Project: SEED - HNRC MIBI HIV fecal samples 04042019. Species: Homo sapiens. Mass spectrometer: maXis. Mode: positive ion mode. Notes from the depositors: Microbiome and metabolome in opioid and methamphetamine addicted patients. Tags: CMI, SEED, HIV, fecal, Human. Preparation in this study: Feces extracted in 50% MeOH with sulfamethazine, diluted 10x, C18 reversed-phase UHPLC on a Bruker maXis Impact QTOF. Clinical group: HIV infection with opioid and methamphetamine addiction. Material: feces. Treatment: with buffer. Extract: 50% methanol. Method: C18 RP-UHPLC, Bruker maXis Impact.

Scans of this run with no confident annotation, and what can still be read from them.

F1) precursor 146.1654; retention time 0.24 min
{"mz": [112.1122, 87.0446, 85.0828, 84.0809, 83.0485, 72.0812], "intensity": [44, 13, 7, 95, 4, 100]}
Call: spermidine, NCCCCNCCCN; C7H19N3, [M+H]+. No standard was run. Much of the strong signal is not assigned to this ion.

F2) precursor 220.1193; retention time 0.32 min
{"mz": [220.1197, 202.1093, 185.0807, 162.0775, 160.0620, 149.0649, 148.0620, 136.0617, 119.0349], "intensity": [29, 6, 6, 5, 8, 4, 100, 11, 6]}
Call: [M+H]+ of C10H13N5O; best candidate, uncertain: Zeatin, CC(=CCNc1nc[nH]c2ncnc1-2)CO. Class: Imidazopyrimidines. Estimated probability 0.58.
Possible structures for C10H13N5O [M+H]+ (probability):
  Zeatin, CC(=CCNc1nc[nH]c2ncnc1-2)CO: 0.58
  3-ethyl-1-(7H-purin-6-yl)azetidin-3-ol, CCC1(O)CN(c2ncnc3nc[nH]c23)C1: 0.09
  something else: 0.33
Assigned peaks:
  119.0349 C5H3N4+
  136.0617 C5H6N5+
  148.0620 C6H6N5+
  160.0620 C7H6N5+
  162.0775 C7H8N5+
  202.1093 C10H12N5+
  220.1197 precursor

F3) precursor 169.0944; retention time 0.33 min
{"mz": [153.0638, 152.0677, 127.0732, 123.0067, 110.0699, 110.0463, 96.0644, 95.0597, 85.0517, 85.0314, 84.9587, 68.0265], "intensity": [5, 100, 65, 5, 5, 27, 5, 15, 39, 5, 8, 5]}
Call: [M+H]+ of C4H8N8; best candidate, uncertain: 2-(4,6-diamino-1,3,5-triazin-2-yl)guanidine, NC(N)=Nc1nc(N)nc(N)n1. Estimated probability 0.67.
Possible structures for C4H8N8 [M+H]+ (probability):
  2-(4,6-diamino-1,3,5-triazin-2-yl)guanidine, NC(N)=Nc1nc(N)nc(N)n1: 0.67
  something else: 0.33

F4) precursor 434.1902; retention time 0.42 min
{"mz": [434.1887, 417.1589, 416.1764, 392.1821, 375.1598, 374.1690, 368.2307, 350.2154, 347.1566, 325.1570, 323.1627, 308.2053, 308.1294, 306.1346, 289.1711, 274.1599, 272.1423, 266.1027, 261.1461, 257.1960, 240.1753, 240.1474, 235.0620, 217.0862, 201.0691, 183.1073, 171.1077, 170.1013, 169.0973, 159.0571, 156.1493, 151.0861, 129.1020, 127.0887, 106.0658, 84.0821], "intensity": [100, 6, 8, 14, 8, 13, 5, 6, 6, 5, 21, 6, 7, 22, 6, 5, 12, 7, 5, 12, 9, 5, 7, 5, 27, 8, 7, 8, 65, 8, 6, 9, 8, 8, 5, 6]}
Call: Likely formula C17H31N5O4S2 ([M+H]+, ion C17H32N5O4S2+). This scan alone may not settle the call. Estimated probability 0.80.
Assigned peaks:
  106.0658 C7H8N+
  129.1020 C6H13N2O+
  151.0861 C8H11N2O+
  156.1493 C8H18N3+
  169.0973 C8H13N2O2+
  217.0862 C13H13O3+
  261.1461 C12H25N2S2+
  266.1027 C14H20NS2+
  272.1423 C12H22N3O2S+
  347.1566 C14H27N4O2S2+
  368.2307 C17H30N5O4+
  374.1690 C15H28N5O2S2+
  434.1887 precursor

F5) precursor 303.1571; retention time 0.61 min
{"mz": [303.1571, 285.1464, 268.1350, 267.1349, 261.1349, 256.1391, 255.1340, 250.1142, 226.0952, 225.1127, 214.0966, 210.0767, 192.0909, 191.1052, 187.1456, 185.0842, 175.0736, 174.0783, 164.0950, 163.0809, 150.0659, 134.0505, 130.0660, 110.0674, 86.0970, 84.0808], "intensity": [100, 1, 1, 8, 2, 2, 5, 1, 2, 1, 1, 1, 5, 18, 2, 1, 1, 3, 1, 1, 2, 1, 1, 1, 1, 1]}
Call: Likely formula C14H18N6O2 ([M+H]+, ion C14H19N6O2+). Estimated probability 0.88.
Possible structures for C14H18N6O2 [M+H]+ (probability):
  Nc1nc(NC2CC2)c2ncn(C=C3CC3(CO)CO)c2n1: 0.31
  C=CCNc1nc(N)nc2c1ncn2C=C1CC1(CO)CO: 0.05
  something else: 0.64
Assigned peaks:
  84.0808 C5H10N+
  86.0970 C5H12N+
  130.0660 C9H8N+
  150.0659 C7H8N3O+
  174.0783 C8H8N5+
  175.0736 C7H7N6+
  191.1052 C10H13N3O+•
  261.1349 C13H17N4O2+
  267.1349 C14H15N6+
  285.1464 C14H17N6O+
  303.1571 precursor

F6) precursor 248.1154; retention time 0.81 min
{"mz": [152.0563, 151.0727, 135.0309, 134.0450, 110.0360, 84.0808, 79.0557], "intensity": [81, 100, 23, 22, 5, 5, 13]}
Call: Likely formula C11H13N5O2 ([M+H]+, ion C11H14N5O2+).

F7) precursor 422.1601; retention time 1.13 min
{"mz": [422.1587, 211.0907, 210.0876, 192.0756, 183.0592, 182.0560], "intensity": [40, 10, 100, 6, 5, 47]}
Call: [M+H]+ of C19H24ClN5O4; best candidate, uncertain: O=c1n(CCCN2CCN(c3ccc(O)c(Cl)c3)CC2)nc2n1C=CC(O)C2O. Estimated probability 0.50.
Possible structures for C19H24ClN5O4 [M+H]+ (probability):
  O=c1n(CCCN2CCN(c3ccc(O)c(Cl)c3)CC2)nc2n1C=CC(O)C2O: 0.50
  something else: 0.50
Assigned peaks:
  182.0560 C7H8N3O3+
  210.0876 C9H12N3O3+
  422.1587 precursor

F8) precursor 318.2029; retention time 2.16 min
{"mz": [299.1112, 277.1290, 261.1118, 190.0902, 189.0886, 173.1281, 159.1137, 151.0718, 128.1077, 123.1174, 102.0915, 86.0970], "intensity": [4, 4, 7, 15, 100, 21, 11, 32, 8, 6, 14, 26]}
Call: Composition C14H28N3O5+; not identified further. This scan alone may not settle the call.

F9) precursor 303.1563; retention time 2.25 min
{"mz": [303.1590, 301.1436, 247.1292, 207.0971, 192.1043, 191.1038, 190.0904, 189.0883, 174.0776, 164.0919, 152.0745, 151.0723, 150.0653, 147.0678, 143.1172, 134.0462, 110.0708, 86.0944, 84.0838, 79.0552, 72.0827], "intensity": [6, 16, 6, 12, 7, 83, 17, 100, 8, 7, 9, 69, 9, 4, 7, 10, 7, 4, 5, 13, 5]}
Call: Likely formula C14H18N6O2 ([M+H]+, ion C14H19N6O2+). Estimated probability 0.74.
Possible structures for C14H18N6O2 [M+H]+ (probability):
  Nc1nc(NC2CC2)c2ncn(C=C3CC3(CO)CO)c2n1: 0.27
  Nc1nc(NC2CC2)c2c(n1)n(C1C=CC(CO)C1)c[n+]2[O-]: 0.05
  C=CCNc1nc(N)nc2c1ncn2C=C1CC1(CO)CO: 0.03
  something else: 0.65
Assigned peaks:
  79.0552 C6H7+
  110.0708 C5H8N3+
  134.0462 C5H4N5+
  143.1172 C7H15N2O+
  174.0776 C8H8N5+
  189.0883 C8H9N6+
  191.1038 C8H11N6+
  303.1590 precursor

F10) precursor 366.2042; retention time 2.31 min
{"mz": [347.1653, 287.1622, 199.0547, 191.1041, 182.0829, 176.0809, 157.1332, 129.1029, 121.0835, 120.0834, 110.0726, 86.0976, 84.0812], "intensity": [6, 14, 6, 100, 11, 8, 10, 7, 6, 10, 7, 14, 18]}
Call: Ion formula probably C18H28N3O5+. This scan alone may not settle the call.

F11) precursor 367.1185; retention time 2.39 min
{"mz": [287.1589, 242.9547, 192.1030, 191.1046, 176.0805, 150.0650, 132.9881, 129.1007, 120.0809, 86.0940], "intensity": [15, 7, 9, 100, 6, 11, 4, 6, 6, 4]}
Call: Likely formula C14H18N6O4S ([M+H]+, ion C14H19N6O4S+). Estimated probability 0.82.
Possible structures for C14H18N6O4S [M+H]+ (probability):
  Nc1nc(NC2CC2)c2ncn(C3C=CC(COS(=O)(=O)O)C3)c2n1 (in silico): 0.20
  something else: 0.80
Assigned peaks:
  120.0809 C8H10N+
  191.1046 C8H11N6+
  192.1030 C11H14NO2+

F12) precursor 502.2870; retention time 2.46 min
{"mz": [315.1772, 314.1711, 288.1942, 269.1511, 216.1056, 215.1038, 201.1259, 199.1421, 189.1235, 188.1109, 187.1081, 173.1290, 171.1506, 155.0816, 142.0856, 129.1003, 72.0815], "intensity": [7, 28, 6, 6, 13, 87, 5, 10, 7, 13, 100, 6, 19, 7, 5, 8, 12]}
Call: Fragments with one fitting formula: 173.1290 C8H17N2O2+, 155.0816 C7H11N2O2+.

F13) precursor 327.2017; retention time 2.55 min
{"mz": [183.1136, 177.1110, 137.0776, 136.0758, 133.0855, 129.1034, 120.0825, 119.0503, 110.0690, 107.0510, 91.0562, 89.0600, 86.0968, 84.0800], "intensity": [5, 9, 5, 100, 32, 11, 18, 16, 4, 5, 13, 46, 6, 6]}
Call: Fragments with one fitting formula: 136.0758 C8H10NO+, 89.0600 C4H9O2+, 86.0968 C5H12N+.

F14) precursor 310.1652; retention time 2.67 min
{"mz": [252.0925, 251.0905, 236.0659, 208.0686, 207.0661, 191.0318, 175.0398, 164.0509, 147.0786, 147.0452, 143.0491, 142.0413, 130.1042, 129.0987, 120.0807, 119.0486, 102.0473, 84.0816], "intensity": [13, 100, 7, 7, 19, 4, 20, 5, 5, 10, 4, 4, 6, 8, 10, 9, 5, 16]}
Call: Composition C16H24NO5+; not identified further.

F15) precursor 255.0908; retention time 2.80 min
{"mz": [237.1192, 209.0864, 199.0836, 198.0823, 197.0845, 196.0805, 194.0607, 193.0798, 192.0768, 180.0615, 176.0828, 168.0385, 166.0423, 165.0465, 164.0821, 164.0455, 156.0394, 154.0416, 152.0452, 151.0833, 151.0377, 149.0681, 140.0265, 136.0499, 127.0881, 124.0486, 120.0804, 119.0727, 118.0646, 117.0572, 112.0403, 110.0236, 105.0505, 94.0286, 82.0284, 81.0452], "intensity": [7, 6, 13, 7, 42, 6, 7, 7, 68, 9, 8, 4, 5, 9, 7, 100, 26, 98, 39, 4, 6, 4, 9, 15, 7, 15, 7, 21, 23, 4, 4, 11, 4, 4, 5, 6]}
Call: Fragments with one fitting formula: 152.0452 C6H6N3O2+, 120.0804 C8H10N+, 110.0236 C5H4NO2+, 82.0284 C4H4NO+, 81.0452 C4H5N2+.

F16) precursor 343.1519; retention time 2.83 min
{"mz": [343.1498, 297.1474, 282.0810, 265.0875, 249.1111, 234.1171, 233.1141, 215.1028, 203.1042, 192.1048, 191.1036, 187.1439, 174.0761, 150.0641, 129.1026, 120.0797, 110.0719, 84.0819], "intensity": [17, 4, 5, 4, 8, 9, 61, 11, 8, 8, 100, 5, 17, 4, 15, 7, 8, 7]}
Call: Likely formula C16H18N6O3 ([M+H]+, ion C16H19N6O3+). Estimated probability 0.80.
Possible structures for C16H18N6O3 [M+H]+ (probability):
  CC(=O)Nc1nc(NC2CC2)c2ncn(C3C=CC(C(=O)O)C3)c2n1 (in silico): 0.18
  something else: 0.82
Assigned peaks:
  110.0719 C5H8N3+
  129.1026 C6H13N2O+
  191.1036 C8H11N6+
  203.1042 C9H11N6+
  233.1141 C10H13N6O+
  343.1498 precursor
